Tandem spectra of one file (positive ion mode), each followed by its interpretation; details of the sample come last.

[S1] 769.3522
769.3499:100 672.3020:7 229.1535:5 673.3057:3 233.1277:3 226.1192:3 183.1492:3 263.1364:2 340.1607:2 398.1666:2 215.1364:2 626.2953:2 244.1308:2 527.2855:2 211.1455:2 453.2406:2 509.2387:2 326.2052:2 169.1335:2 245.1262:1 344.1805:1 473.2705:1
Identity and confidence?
C39H50N6NaO9+; most likely C39H50N6O9 as [M+Na]+. No structure assigned. This ion alone may not settle the call. (p = 0.89). Eluted at 319 s.
Annotated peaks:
769.3499: precursor
183.1492: C10H19N2O+
169.1335: C9H17N2O+

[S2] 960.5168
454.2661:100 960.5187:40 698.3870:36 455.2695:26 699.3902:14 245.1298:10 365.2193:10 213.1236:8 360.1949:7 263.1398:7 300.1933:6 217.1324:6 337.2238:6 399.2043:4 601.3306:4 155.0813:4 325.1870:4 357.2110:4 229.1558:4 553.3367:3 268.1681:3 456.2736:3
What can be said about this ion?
C49H70N9O11+; most likely C49H69N9O11 as [M+H]+. No structure assigned. (p = 0.87). Eluted at 291 s.
Annotated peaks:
960.5187: precursor
217.1324: C13H17N2O+
213.1236: C10H17N2O3+

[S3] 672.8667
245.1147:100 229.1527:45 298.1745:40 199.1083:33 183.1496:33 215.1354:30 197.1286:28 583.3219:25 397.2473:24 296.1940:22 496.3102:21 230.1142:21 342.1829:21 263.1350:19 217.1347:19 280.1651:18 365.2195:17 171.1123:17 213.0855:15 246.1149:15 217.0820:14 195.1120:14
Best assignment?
No annotation. Eluted at 310 s.

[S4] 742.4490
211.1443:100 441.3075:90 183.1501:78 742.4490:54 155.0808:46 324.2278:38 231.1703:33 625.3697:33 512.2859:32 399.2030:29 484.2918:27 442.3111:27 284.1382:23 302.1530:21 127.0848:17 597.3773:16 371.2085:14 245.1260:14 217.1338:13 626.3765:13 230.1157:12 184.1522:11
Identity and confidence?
Tentatively CCC(C)C(NC(=O)C(NC(=O)C1CCCN1C(=O)C(Cc1ccccc1)NC(=O)C1CCCN1C(=O)CN)C(C)CC)C(=O)NC(C(=O)O)C(C)C or a related isomer (C38H59N7O8, [M+H]+). (p = 0.52). Eluted at 312 s.
Structure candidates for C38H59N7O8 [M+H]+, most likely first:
CCC(C)C(NC(=O)C(NC(=O)C1CCCN1C(=O)C(Cc1ccccc1)NC(=O)C1CCCN1C(=O)CN)C(C)CC)C(=O)NC(C(=O)O)C(C)C 0.42
CCC(C)C(NC(=O)C1CCCN1C(=O)C(Cc1ccccc1)NC(=O)C1CCCN1C(=O)CN)C(=O)NC(CC(C)C)C(=O)NC(C(=O)O)C(C)C 0.12
other 0.46
Annotated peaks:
742.4490: precursor
512.2859: C27H38N5O5+
284.1382: C16H18N3O2+
231.1703: C11H23N2O3+
217.1338: C13H17N2O+
211.1443: C11H19N2O2+
155.0808: C7H11N2O2+

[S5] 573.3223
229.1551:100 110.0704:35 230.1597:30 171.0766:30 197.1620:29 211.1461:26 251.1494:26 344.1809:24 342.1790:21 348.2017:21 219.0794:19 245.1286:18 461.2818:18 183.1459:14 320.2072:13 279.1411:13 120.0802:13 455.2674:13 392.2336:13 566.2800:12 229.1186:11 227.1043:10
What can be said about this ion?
Low-mass fragments fit 120.0802 C8H10N+. Eluted at 331 s.

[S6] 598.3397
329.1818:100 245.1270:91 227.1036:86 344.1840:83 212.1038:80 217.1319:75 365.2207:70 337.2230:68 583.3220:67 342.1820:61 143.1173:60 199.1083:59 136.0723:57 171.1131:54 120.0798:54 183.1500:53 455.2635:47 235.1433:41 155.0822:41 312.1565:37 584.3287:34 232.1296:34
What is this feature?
Not annotated. Eluted at 308 s.

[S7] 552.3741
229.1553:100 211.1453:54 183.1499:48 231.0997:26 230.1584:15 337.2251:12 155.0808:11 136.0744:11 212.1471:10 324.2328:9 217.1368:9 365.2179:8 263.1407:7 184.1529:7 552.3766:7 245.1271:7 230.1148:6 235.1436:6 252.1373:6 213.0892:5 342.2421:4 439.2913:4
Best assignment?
C28H50N5O6+; most likely C28H49N5O6 as [M+H]+. No structure assigned. (p = 0.89). Eluted at 290 s.
Structure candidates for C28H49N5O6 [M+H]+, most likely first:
CC(C)CC(N)C(=O)N1CCCC1C(=O)NC(CC(C)C)C(=O)N1CCCC1C(=O)NC(CC(C)C)C(=O)O 0.11
CCC(C)C(N)C(=O)N1CCCC1C(=O)NC(C(=O)N1CCCC1C(=O)NC(C(=O)O)C(C)CC)C(C)CC (in silico) 0.04
other 0.85
Annotated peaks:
552.3766: precursor
365.2179: C18H29N4O4+ (C10H21NO2 lost)
342.2421: C22H32NO2+
263.1407: C19H19O+
252.1373: C17H18NO+
245.1271: C14H17N2O2+
235.1436: C13H19N2O2+
231.0997: C14H15O3+
229.1553: C11H21N2O3+
213.0892: C14H13O2+
211.1453: C16H19+
183.1499: C10H19N2O+
155.0808: C7H11N2O2+
136.0744: C8H10NO+

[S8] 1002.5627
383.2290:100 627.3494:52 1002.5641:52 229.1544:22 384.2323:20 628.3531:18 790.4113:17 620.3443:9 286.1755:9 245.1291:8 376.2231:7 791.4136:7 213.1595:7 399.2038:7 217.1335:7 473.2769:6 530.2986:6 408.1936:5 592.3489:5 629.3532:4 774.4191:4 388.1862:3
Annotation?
C52H76N9O11+; most likely C52H75N9O11 as [M+H]+. No structure assigned. (p = 0.88). Eluted at 316 s.
Annotated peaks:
1002.5641: precursor
229.1544: C11H21N2O3+
217.1335: C13H17N2O+
213.1595: C11H21N2O2+

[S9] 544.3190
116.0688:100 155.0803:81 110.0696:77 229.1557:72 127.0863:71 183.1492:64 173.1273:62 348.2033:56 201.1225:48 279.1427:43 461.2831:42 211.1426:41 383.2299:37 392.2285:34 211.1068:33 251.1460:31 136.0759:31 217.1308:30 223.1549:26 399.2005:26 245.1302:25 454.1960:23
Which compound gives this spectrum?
Low-mass fragments fit 136.0759 C8H10NO+, 116.0688 C5H10NO2+. Eluted at 320 s.

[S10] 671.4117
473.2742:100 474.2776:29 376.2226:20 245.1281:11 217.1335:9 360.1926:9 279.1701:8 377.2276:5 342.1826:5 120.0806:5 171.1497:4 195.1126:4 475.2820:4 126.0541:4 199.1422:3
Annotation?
Tentatively CC(C)CC(NC(=O)C(Cc1ccccc1)NC(=O)C1CCCN1C(=O)C1CCCN1C(=O)C(NC(=O)C(N)C(C)C)C(C)C)C(=O)O or a related isomer (C35H54N6O7, [M+H]+). Likely class: Polypeptides. (p = 0.58). Eluted at 292 s.
Structure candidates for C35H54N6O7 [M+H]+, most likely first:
CC(C)CC(NC(=O)C(Cc1ccccc1)NC(=O)C1CCCN1C(=O)C1CCCN1C(=O)C(NC(=O)C(N)C(C)C)C(C)C)C(=O)O 0.58
CCC(C)C(NC(=O)C(Cc1ccccc1)NC(=O)C1CCCN1C(=O)C1CCCN1C(=O)C(NC(=O)C(N)C(C)C)C(C)C)C(=O)O (in silico) 0.05
other 0.37
Annotated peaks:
473.2742: C25H37N4O5+ (C10H18N2O2 lost)
342.1826: C24H24NO+
279.1701: C15H23N2O3+
245.1281: C14H17N2O2+
217.1335: C13H17N2O+
195.1126: C10H15N2O2+
171.1497: C9H19N2O+
120.0806: C8H10N+

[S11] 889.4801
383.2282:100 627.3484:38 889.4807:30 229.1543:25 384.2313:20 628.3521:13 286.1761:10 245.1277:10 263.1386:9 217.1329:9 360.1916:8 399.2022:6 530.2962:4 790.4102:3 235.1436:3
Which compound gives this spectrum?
Tentatively CCC(C)C(NC(=O)C1CCCN1C(=O)CNC(=O)C1CCCN1C(=O)C(Cc1ccccc1)NC(=O)C1CCCN1C(=O)C(Cc1ccc(O)cc1)NC(=O)C(N)C(C)C)C(=O)O or a related isomer (C46H64N8O10, [M+H]+). (p = 0.51). Eluted at 294 s.
Structure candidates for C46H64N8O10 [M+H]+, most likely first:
CCC(C)C(NC(=O)C1CCCN1C(=O)CNC(=O)C1CCCN1C(=O)C(Cc1ccccc1)NC(=O)C1CCCN1C(=O)C(Cc1ccc(O)cc1)NC(=O)C(N)C(C)C)C(=O)O 0.38
other 0.62
Annotated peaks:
889.4807: precursor
263.1386: C14H19N2O3+
245.1277: C14H17N2O2+
229.1543: C11H21N2O3+
217.1329: C13H17N2O+

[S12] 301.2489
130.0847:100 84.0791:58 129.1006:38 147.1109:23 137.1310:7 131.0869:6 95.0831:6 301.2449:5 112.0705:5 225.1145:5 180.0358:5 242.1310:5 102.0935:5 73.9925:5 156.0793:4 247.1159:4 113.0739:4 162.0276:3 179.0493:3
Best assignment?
[M+H]+ of C16H32N2O3; best candidate, uncertain: Lys-C10:0, CCCCCCCCCC(=O)NC(CCCCN)C(=O)O. (p = 0.63). Eluted at 321 s.
Structure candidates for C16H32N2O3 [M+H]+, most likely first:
Lys-C10:0, CCCCCCCCCC(=O)NC(CCCCN)C(=O)O 0.63
other 0.37
Annotated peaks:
301.2449: precursor
147.1109: C6H15N2O2+ (C10H18O lost)
137.1310: C10H17+ (C6H16N2O3 lost)
130.0847: C6H12NO2+ (C10H21NO lost)
129.1006: C6H13N2O+ (C10H20O2 lost)
84.0791: C5H10N+

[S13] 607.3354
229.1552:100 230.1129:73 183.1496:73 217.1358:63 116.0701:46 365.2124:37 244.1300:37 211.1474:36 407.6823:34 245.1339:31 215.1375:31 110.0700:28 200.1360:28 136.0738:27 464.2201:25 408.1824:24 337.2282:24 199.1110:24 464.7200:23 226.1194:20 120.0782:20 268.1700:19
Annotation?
Low-mass fragments fit 116.0701 C5H10NO2+. Eluted at 294 s.

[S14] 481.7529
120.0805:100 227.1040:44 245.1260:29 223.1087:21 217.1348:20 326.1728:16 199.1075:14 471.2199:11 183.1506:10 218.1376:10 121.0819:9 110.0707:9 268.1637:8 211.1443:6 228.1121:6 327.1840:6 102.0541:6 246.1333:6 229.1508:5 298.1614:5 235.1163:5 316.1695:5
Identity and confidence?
Low-mass fragments fit 120.0805 C8H10N+, 102.0541 C4H8NO2+. Eluted at 301 s.

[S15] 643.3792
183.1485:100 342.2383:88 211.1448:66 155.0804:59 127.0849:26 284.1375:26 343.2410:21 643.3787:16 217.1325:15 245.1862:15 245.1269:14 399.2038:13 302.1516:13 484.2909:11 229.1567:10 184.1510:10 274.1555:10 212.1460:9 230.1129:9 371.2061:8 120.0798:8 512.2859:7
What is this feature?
Tentatively CCC(C)C(NC(=O)C1CCCN1C(=O)C(Cc1ccccc1)NC(=O)C1CCCN1C(=O)CN)C(=O)NC(CC(C)C)C(=O)O or a related isomer (C33H50N6O7, [M+H]+). Likely class: Polypeptides. (p = 0.51). Eluted at 301 s.
Structure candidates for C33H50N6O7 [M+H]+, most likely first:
CCC(C)C(NC(=O)C(NC(=O)C1CCCN1C(=O)C(Cc1ccccc1)NC(=O)C1CCCN1C(=O)CN)C(C)CC)C(=O)O 0.09
CCC(C)C(NC(=O)C1CCCN1C(=O)C(Cc1ccccc1)NC(=O)C1CCCN1C(=O)CN)C(=O)NC(CC(C)C)C(=O)O 0.03
other 0.88
Annotated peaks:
643.3787: precursor
399.2038: C21H27N4O4+
302.1516: C21H20NO+
284.1375: C16H18N3O2+
245.1862: C12H25N2O3+
245.1269: C14H17N2O2+
230.1129: C9H16N3O4+
229.1567: C16H21O+
217.1325: C13H17N2O+
211.1448: C11H19N2O2+
183.1485: C10H19N2O+
155.0804: C7H11N2O2+
120.0798: C8H10N+

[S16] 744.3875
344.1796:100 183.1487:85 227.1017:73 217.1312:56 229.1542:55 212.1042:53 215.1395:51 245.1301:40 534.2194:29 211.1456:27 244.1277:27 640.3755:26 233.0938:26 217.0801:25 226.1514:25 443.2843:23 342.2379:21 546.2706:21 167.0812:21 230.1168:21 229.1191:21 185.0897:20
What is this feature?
Not annotated. Eluted at 305 s.

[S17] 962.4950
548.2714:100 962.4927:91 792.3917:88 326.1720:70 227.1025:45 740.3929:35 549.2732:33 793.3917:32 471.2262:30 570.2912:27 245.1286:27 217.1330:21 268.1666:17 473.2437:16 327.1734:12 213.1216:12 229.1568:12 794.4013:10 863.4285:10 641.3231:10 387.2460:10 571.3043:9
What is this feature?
C48H68N9O12+; most likely C48H67N9O12 as [M+H]+. No structure assigned. (p = 0.84). Eluted at 302 s.
Structure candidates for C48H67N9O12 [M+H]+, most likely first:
CC(NC(=O)C(N)C(C)C)C(=O)N1CCCC1C(=O)NC(Cc1ccccc1)C(=O)N1CCCC1C(=O)NC(CCC(=O)O)C(=O)NC(C(=O)NC(Cc1ccccc1)C(=O)NCC(=O)O)C(C)C (in silico) 0.14
other 0.86
Annotated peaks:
962.4927: precursor
863.4285: C43H59N8O11+ (C5H9NO lost)
229.1568: C16H21O+
217.1330: C13H17N2O+
213.1216: C10H17N2O3+

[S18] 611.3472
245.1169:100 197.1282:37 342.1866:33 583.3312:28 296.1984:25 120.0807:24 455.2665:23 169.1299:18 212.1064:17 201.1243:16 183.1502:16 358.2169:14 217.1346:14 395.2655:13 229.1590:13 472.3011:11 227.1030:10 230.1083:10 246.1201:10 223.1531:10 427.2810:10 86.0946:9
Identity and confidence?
Low-mass fragments fit 120.0807 C8H10N+, 86.0946 C5H12N+. Eluted at 311 s.

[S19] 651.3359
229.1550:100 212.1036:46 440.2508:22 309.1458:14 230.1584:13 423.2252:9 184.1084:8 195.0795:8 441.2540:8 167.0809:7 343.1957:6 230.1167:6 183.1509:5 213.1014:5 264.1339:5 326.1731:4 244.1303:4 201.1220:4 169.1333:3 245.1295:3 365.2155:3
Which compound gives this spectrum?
C30H47N6O10+; most likely C30H46N6O10 as [M+H]+. No structure assigned. A better scan would help confirm this. (p = 0.88). Eluted at 289 s.
Annotated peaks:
326.1731: C20H24NO3+
264.1339: C13H18N3O3+
230.1167: C14H16NO2+
229.1550: C11H21N2O3+
213.1014: C13H13N2O+
195.0795: C14H11O+
167.0809: C8H11N2O2+

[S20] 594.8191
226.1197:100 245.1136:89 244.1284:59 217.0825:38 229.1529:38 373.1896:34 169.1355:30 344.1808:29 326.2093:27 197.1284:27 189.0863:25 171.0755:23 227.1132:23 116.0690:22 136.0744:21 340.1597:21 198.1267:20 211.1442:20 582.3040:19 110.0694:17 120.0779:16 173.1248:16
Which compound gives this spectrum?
Low-mass fragments fit 116.0690 C5H10NO2+. Eluted at 293 s.

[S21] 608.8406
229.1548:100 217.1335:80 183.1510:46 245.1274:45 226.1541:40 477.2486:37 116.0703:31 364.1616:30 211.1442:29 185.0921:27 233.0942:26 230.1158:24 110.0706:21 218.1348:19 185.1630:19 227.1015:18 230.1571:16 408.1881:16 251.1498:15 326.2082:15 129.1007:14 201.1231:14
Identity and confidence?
Low-mass fragments fit 116.0703 C5H10NO2+. Eluted at 291 s.

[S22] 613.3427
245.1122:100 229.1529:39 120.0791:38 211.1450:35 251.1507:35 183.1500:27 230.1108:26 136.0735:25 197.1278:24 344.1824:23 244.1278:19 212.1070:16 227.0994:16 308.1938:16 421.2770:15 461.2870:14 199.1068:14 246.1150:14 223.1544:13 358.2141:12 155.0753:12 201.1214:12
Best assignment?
Not annotated. Eluted at 313 s.

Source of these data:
Organism: Staphylococcus aureus
Mass spectrometer: impact
Run details: time: 1.50 h; strain: D592; medium: CA-MHB; method: positive polarity, MS2
Project: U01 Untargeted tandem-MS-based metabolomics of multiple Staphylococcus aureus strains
